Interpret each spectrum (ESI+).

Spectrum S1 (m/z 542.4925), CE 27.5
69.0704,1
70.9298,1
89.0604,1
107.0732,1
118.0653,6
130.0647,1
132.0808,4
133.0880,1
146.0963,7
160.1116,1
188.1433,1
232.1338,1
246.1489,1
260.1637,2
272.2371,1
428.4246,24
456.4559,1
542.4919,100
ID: Fragments: 428.4246 C30H54N+, 146.0963 C10H12N+, 118.0653 C8H8N+. Tentative composition C36H64NO2+.

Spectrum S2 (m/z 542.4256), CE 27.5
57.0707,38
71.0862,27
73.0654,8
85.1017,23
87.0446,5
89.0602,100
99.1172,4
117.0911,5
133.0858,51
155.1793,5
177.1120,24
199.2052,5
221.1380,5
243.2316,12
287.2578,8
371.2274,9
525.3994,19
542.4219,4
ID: Precursor loses NH3 to 525.3994. Tentatively CCCCCCCCCCCOCCOCCOCCOCCOCCOCCOCCOCCO or a related isomer (C27H56O9, [M+NH4]+).
Ranked candidates for C27H56O9 [M+NH4]+: 59% CCCCCCCCCCCOCCOCCOCCOCCOCCOCCOCCOCCO; 41% not listed

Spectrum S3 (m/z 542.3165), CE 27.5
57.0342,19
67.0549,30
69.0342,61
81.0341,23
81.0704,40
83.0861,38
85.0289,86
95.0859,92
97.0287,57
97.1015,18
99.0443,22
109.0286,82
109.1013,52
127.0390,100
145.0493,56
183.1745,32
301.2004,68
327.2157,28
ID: Main product ions: 127.0390 C6H7O3+, 109.0286 C6H5O2+, 95.0859 C7H11+, 85.0289 C4H5O2+. Tentatively CCCCCCCCCCCC(=O)OCC1OC(OC2OC(CO)C(O)C(O)C2O)C(O)C(O)C1O or a related isomer (C24H44O12, [M+NH4]+).
Ranked candidates for C24H44O12 [M+NH4]+: 16% CCCCCCCCCCCC(=O)OCC1OC(OC2OC(CO)C(O)C(O)C2O)C(O)C(O)C1O; 12% CCCCCCCCCCCC(=O)OCC1OC(OC2(CO)OC(CO)C(O)C2O)C(O)C(O)C1O; 4% CCCCCCCCCCCC(=O)OCC1OC(OC2C(CO)OC(O)C(O)C2O)C(O)C(O)C1O; 3% CC(C)CCCCCCCCC(=O)OCC1OC(OC2OC(CO)C(O)C(O)C2O)C(O)C(O)C1O (in silico); 65% not listed

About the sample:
Source given for the study: Coriandrum sativum
MS platform: Q Exactive
Dataset: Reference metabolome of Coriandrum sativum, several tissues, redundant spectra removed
